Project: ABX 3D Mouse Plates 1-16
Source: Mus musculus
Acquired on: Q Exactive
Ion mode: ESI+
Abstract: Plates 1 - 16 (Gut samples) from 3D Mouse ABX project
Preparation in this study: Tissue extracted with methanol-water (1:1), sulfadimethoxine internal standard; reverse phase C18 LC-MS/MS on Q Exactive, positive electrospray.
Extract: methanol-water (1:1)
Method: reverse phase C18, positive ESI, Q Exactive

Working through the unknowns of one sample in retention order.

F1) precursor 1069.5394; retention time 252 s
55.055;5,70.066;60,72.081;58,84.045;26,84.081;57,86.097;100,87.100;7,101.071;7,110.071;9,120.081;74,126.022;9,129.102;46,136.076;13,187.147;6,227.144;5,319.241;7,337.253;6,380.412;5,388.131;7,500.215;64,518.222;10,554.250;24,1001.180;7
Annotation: Low-mass fragments fit 136.076 C8H10NO+, 120.081 C8H10N+, 110.071 C5H8N3+, 101.071 C4H9N2O+, 86.097 C5H12N+, 84.081 C5H10N+, 84.045 C4H6NO+, 72.081 C4H10N+, 70.066 C4H8N+. Often a marker: 120.081 (phenylalanine immonium), 86.097 (leucine or isoleucine immonium), 84.081 (lysine or pipecolate immonium); isomers are possible. Formula: undetermined. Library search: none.

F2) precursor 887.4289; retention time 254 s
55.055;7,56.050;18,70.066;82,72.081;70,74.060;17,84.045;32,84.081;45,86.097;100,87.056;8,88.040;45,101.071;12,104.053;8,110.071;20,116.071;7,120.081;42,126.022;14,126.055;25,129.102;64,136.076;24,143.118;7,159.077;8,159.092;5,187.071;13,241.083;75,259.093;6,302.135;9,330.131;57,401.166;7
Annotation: Low-mass fragments fit 159.092 C10H11N2+, 159.077 C6H11N2O3+, 143.118 C7H15N2O+, 136.076 C8H10NO+, 126.055 C6H8NO2+, 120.081 C8H10N+, 116.071 C5H10NO2+, 110.071 C5H8N3+, 101.071 C4H9N2O+, 88.040 C3H6NO2+, 87.056 C3H7N2O+, 86.097 C5H12N+, 84.081 C5H10N+, 84.045 C4H6NO+, 74.060 C3H8NO+, 72.081 C4H10N+, 70.066 C4H8N+, 56.050 C3H6N+, 55.055 C4H7+. Often a marker: 136.076 (tyrosine immonium), 120.081 (phenylalanine immonium), 110.071 (histidine immonium); isomers are possible. Formula: undetermined. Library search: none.

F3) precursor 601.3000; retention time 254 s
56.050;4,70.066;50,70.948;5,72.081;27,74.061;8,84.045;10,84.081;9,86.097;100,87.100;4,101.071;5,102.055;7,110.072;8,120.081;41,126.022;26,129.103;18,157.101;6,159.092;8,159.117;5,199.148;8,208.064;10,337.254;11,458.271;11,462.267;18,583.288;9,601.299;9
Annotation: Low-mass fragments fit 159.092 C10H11N2+, 157.101 C12H13+, 120.081 C8H10N+, 102.055 C4H8NO2+, 101.071 C4H9N2O+, 86.097 C5H12N+, 84.081 C5H10N+, 84.045 C4H6NO+, 74.061 C3H8NO+, 72.081 C4H10N+, 70.066 C4H8N+. Often a marker: 120.081 (phenylalanine immonium), 86.097 (leucine or isoleucine immonium), 70.066 (proline immonium); isomers are possible. Formula: undetermined. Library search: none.

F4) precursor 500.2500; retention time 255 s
85.029;4,86.097;3,126.022;27,128.018;7,141.018;14 C6H5O4+,151.076;100 C9H11O2+,152.079;5,159.117;3,163.076;5 C10H11O2+,175.076;13 C11H11O2+,177.091;5 C11H13O2+,191.107;38 C12H15O2+,203.107;6 C13H15O2+,217.087;4,247.098;3,261.186;4 C17H25O2+,271.169;16 C18H23O2+,289.180;61 C18H25O3+,290.183;7,291.086;3,307.190;10 C18H27O4+,320.246;4,337.251;3,338.257;6,372.193;3,463.270;6,464.272;3,481.284;3
Annotation: C24H38NO10+; most likely C24H34O10 as [M+NH4]+. No structure assigned.

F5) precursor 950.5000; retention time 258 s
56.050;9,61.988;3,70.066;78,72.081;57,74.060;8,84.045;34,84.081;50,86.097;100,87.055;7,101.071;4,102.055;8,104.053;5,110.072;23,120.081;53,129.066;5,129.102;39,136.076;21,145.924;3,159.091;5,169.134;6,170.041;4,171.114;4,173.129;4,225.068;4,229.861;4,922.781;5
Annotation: Low-mass fragments fit 169.134 C9H17N2O+, 136.076 C8H10NO+, 120.081 C8H10N+, 110.072 C5H8N3+, 102.055 C4H8NO2+, 87.055 C3H7N2O+, 86.097 C5H12N+, 84.081 C5H10N+, 84.045 C4H6NO+, 74.060 C3H8NO+, 72.081 C4H10N+, 70.066 C4H8N+, 56.050 C3H6N+. Often a marker: 136.076 (tyrosine immonium), 120.081 (phenylalanine immonium), 110.072 (histidine immonium); isomers are possible. Formula: undetermined. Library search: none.

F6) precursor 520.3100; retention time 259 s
72.081;12 C4H10N+,84.081;4,86.097;14 C5H12N+,104.053;6 C4H10NS+,129.102;16,148.004;100,217.137;4,395.256;7,456.310;7 C26H43NNaO4+ loss of CH4OS,484.251;4,502.260;5,520.315;25
Annotation: C27H47NNaO5S+; most likely C27H47NO5S as [M+Na]+. No structure assigned.
Candidates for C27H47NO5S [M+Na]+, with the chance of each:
CC1CCC2(C)C(C1)CC(O)C1C2CCC2(C)C(C(C)CCC(=O)NCCS(=O)(=O)O)CCC12 (0.08)
CC(CCC(=O)NCCS(=O)(=O)O)C1CCC2C1(C)CCC1C3(C)CCCCC3CC(O)C12C (0.07)
COC1CCC2(C)C(CCC3C2CCC2(C)C(C(C)CCC(=O)NCCS(=O)(=O)O)CCC32)C1 (in silico) (0.07)
CC(CCCC(=O)NCCS(=O)(=O)O)C1CCC2C3CCC4CC(O)CCC4(C)C3CCC12C (in silico) (0.04)
CC(CC(C)C1CCC2C3CCC4CC(O)CCC4(C)C3CCC12C)C(=O)NCCS(=O)(=O)O (0.04)
none of these (0.70)

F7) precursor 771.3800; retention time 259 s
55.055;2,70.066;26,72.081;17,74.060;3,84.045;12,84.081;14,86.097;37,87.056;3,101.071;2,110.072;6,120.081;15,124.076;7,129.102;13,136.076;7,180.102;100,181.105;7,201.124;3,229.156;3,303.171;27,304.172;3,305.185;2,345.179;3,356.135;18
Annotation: Low-mass fragments fit 136.076 C8H10NO+, 124.076 C7H10NO+, 120.081 C8H10N+, 110.072 C5H8N3+, 86.097 C5H12N+, 84.081 C5H10N+, 84.045 C4H6NO+, 72.081 C4H10N+, 70.066 C4H8N+. Often a marker: 86.097 (leucine or isoleucine immonium), 70.066 (proline immonium); isomers are possible. Formula: undetermined. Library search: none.

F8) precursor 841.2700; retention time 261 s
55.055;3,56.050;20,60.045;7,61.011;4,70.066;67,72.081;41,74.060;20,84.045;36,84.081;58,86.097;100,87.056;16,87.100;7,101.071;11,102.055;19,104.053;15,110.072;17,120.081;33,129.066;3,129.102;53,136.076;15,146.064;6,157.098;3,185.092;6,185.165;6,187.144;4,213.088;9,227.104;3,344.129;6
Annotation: Low-mass fragments fit 136.076 C8H10NO+, 120.081 C8H10N+, 110.072 C5H8N3+, 102.055 C4H8NO2+, 101.071 C4H9N2O+, 87.056 C3H7N2O+, 86.097 C5H12N+, 84.081 C5H10N+, 84.045 C4H6NO+, 74.060 C3H8NO+, 72.081 C4H10N+, 70.066 C4H8N+, 60.045 C2H6NO+, 56.050 C3H6N+. Often a marker: 136.076 (tyrosine immonium), 120.081 (phenylalanine immonium), 110.072 (histidine immonium); isomers are possible. Formula: undetermined. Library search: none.

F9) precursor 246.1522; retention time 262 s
55.018;5 C3H3O+,55.055;12 C4H7+,57.070;8 C4H9+ (*CCCC),58.996;20 C2H3S+,67.055;29 C5H7+,69.070;33 C5H9+,70.066;6 C4H8N+,76.022;21 C2H6NS+,81.070;60 C6H9+,83.086;22 C6H11+,86.990;19 C3H3OS+,87.027;46 C4H7S+,88.022;5 C3H6NS+,88.039;5 C3H6NO2+,88.076;5 C4H10NO+,97.101;4 C7H13+,101.042;24 C5H9S+,105.001;12 C3H5O2S+,115.058;4 C6H11S+,116.053;12 C5H10NS+,123.117;12 C9H15+,142.159;100 C9H20N+,157.105;9 C9H17S+ loss of C3H7NO2,183.120;5 C11H19S+ loss of CH5NO2,200.147;45 C11H22NS+ loss of CH2O2,229.126;97 C12H21O2S+ loss of NH3,230.130;8,246.153;89 C12H24NO2S+ precursor
Annotation: Likely 2-octyl-1,3-thiazolidine-4-carboxylic acid, CCCCCCCCC1NC(C(=O)O)CS1 (C12H23NO2S, [M+H]+). Likely class: Carboxylic acids and derivatives.
Candidates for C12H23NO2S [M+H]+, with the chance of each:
2-octyl-1,3-thiazolidine-4-carboxylic acid, CCCCCCCCC1NC(C(=O)O)CS1 (0.70)
none of these (0.30)

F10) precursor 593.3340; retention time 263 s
55.055;4,70.066;26 C4H8N+,72.081;9 C4H10N+,84.081;14 C5H10N+,86.097;50 C5H12N+,87.100;4,101.071;4 C4H9N2O+,110.071;18 C5H8N3+,117.885;4,120.081;28 C8H10N+,129.103;17,136.076;4 C8H10NO+,180.102;25 C10H14NO2+,232.144;4 C13H18N3O+,303.169;5,343.166;54 C19H23N2O4+,344.173;100 C19H24N2O4+•,345.177;7,468.249;20 C26H34N3O5+,512.249;4,593.338;15 C33H45N4O6+ precursor
Annotation: Best ion formula, uncertain: C33H45N4O6+. This scan alone may not settle the call.
Candidates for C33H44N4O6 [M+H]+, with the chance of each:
Urobilinogen, CCC1=C(C)C(Cc2[nH]c(Cc3[nH]c(CC4NC(=O)C(C)=C4CC)c(C)c3CCC(=O)O)c(CCC(=O)O)c2C)NC1=O (0.41)
CCC=C(C)C(Cc1[nH]c(C=C2N=C(CC3NC(=O)C(C)=C3CC)C(C)=C2CCC(=O)O)c(CCC(=O)O)c1C)NC=O (0.07)
none of these (0.52)

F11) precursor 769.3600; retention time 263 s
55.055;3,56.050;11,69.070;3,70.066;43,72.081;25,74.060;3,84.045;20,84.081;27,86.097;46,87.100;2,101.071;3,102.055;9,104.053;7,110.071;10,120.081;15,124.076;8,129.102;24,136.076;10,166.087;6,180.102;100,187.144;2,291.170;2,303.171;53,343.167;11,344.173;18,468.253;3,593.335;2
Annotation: Low-mass fragments fit 166.087 C9H12NO2+, 136.076 C8H10NO+, 124.076 C7H10NO+, 120.081 C8H10N+, 110.071 C5H8N3+, 102.055 C4H8NO2+, 86.097 C5H12N+, 84.081 C5H10N+, 84.045 C4H6NO+, 72.081 C4H10N+, 70.066 C4H8N+, 56.050 C3H6N+. Often a marker: 120.081 (phenylalanine immonium), 86.097 (leucine or isoleucine immonium), 84.081 (lysine or pipecolate immonium); isomers are possible. Formula: undetermined. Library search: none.

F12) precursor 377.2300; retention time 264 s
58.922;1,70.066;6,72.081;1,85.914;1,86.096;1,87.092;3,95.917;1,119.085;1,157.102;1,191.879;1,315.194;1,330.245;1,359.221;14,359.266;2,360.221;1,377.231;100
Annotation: Precursor loses H2O to 359.221. Ranked ion formulas (unconfirmed): C18H29N6O3+, score 0.77. The first would be C18H28N6O3 as [M+H]+. Assuming C18H29N6O3+: peaks explained: 359.221 C18H27N6O2+, 315.194 C16H23N6O+, 157.102 C12H13+, 119.085 C9H11+, 87.092 C4H11N2+, 86.096 C5H12N+, 72.081 C4H10N+, 70.066 C4H8N+. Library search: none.

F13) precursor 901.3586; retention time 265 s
56.050;12 C3H6N+,60.045;5 C2H6NO+,61.011;3,69.070;3,70.066;61 C4H8N+,72.081;40 C4H10N+,74.060;15 C3H8NO+,84.045;32 C4H6NO+,84.081;47 C5H10N+,86.097;100 C5H12N+,87.056;10 C3H7N2O+,87.100;4,88.039;5 C3H6NO2+,101.071;11 C4H9N2O+,102.055;15 C4H8NO2+,104.053;10,110.071;12 C5H8N3+,120.081;37 C8H10N+,121.084;4,129.102;49,136.076;21 C8H10NO+,181.059;3,183.149;4,187.872;3,197.129;4 C10H17N2O2+,240.133;3,462.271;4,674.123;3
Annotation: Best ion formula, uncertain: C48H54N4NaO12+. This ion alone may not settle the call.

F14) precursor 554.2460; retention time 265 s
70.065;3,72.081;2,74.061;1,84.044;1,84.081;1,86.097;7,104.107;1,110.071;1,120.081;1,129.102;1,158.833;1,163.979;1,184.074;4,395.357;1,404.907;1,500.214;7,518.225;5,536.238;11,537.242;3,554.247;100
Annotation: Precursor loses H2O to 536.238, 2 H2O to 518.225, 3 H2O to 500.214. Low-mass fragments fit 120.081 C8H10N+, 110.071 C5H8N3+, 104.107 C5H14NO+, 86.097 C5H12N+, 84.081 C5H10N+, 84.044 C4H6NO+, 74.061 C3H8NO+, 72.081 C4H10N+, 70.065 C4H8N+. Often a marker: 70.065 (proline immonium); isomers are possible. Ranked ion formulas (unconfirmed): C24H36N5O10+, score 0.20. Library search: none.

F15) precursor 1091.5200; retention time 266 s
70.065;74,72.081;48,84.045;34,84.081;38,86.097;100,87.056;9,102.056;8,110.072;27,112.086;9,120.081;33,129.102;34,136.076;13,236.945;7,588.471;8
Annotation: Low-mass fragments fit 136.076 C8H10NO+, 120.081 C8H10N+, 112.086 C5H10N3+, 110.072 C5H8N3+, 102.056 C4H8NO2+, 87.056 C3H7N2O+, 86.097 C5H12N+, 84.081 C5H10N+, 84.045 C4H6NO+, 72.081 C4H10N+, 70.065 C4H8N+. Often a marker: 120.081 (phenylalanine immonium), 110.072 (histidine immonium), 86.097 (leucine or isoleucine immonium); isomers are possible. Formula: undetermined. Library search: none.

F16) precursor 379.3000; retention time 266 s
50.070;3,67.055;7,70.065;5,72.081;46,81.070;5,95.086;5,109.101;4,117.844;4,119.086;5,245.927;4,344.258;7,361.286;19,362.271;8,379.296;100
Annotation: Low-mass fragments fit 119.086 C9H11+, 109.101 C8H13+, 95.086 C7H11+, 81.070 C6H9+, 72.081 C4H10N+, 70.065 C4H8N+, 67.055 C5H7+. Formula: undetermined. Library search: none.

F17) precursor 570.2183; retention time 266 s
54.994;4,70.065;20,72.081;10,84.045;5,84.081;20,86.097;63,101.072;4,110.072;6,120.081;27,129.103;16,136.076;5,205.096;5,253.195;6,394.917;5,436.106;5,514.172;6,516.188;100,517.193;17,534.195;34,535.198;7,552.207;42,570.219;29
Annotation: Precursor loses H2O to 552.207, 3 H2O to 516.188. Low-mass fragments fit 136.076 C8H10NO+, 120.081 C8H10N+, 110.072 C5H8N3+, 86.097 C5H12N+, 84.081 C5H10N+, 72.081 C4H10N+, 70.065 C4H8N+. Often a marker: 120.081 (phenylalanine immonium), 86.097 (leucine or isoleucine immonium), 84.081 (lysine or pipecolate immonium); isomers are possible. Formula: undetermined. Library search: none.

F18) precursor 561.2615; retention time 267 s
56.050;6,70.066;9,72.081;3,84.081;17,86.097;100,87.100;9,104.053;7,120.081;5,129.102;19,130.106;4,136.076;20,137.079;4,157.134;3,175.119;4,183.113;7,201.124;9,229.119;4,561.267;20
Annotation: Low-mass fragments fit 136.076 C8H10NO+, 86.097 C5H12N+, 84.081 C5H10N+, 70.066 C4H8N+, 56.050 C3H6N+. Often a marker: 136.076 (tyrosine immonium), 86.097 (leucine or isoleucine immonium), 84.081 (lysine or pipecolate immonium); isomers are possible. Formula: undetermined. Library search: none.

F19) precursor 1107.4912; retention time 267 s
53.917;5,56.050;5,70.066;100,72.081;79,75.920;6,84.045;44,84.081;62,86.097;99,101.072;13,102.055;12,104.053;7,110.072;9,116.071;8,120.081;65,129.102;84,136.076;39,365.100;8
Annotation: Low-mass fragments fit 136.076 C8H10NO+, 120.081 C8H10N+, 116.071 C5H10NO2+, 110.072 C5H8N3+, 102.055 C4H8NO2+, 101.072 C4H9N2O+, 86.097 C5H12N+, 84.081 C5H10N+, 84.045 C4H6NO+, 72.081 C4H10N+, 70.066 C4H8N+, 56.050 C3H6N+. Often a marker: 136.076 (tyrosine immonium), 120.081 (phenylalanine immonium), 86.097 (leucine or isoleucine immonium); isomers are possible. Formula: undetermined. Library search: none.
